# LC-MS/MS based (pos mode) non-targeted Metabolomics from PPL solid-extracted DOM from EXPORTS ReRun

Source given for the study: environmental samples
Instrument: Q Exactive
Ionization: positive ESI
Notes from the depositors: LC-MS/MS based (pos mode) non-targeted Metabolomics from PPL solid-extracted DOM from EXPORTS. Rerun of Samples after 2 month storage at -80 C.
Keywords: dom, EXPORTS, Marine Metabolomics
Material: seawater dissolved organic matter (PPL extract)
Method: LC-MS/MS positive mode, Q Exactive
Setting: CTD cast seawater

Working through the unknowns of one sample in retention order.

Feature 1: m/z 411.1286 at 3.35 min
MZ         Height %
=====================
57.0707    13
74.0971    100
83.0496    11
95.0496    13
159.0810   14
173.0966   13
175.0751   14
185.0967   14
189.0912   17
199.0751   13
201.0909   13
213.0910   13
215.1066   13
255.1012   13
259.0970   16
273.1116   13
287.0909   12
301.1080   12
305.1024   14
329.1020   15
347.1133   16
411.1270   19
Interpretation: Tentative composition C19H23O10+. (p = 0.65).
Peaks:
  57.0707 C4H9+
  83.0496 C5H7O+
  95.0496 C6H7O+
  159.0810 C11H11O+
  173.0966 C12H13O+
  175.0751 C11H11O2+
  185.0967 C13H13O+
  189.0912 C12H13O2+
  199.0751 C13H11O2+
  201.0909 C13H13O2+
  213.0910 C14H13O2+ (loss of C5H10O8)
  215.1066 C14H15O2+ (loss of C5H8O8)
  259.0970 C15H15O4+ (loss of C4H8O6)
  301.1080 C17H17O5+ (loss of C2H6O5)
  305.1024 C16H17O6+ (loss of C3H6O4)
  329.1020 C18H17O6+ (loss of CH6O4)
  347.1133 C18H19O7+ (loss of CH2O2 + H2O)
  411.1270 C19H23O10+ precursor

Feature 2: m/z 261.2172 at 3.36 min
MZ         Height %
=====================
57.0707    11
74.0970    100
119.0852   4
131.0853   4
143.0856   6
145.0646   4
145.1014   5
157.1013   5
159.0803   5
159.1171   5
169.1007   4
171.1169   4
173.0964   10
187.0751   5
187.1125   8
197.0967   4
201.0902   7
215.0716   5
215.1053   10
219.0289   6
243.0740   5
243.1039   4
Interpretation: By mass alone: 74.0970 C4H12N+.

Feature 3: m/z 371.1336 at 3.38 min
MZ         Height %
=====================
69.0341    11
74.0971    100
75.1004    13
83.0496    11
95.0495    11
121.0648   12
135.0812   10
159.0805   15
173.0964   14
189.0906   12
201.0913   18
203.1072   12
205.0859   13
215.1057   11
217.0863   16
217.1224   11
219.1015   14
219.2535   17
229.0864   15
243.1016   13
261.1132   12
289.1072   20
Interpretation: Ion C17H23O9+, likely [M+H]+ of C17H22O9; structure open. (p = 0.93).
Peaks:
  69.0341 C4H5O+
  83.0496 C5H7O+
  95.0495 C6H7O+
  121.0648 C8H9O+
  135.0812 C9H11O+
  159.0805 C11H11O+
  173.0964 C12H13O+ (loss of C5H10O8)
  189.0906 C12H13O2+ (loss of C5H10O7)
  201.0913 C13H13O2+ (loss of C4H10O7)
  203.1072 C13H15O2+ (loss of C4H8O7)
  205.0859 C12H13O3+ (loss of C5H10O6)
  217.0863 C13H13O3+ (loss of C4H10O6)
  217.1224 C14H17O2+ (loss of C3H6O7)
  219.1015 C13H15O3+ (loss of C4H8O6)
  229.0864 C14H13O3+ (loss of C3H10O6)
  243.1016 C15H15O3+ (loss of C2H8O6)
  261.1132 C15H17O4+ (loss of C2H6O5)
  289.1072 C16H17O5+ (loss of CH6O4)
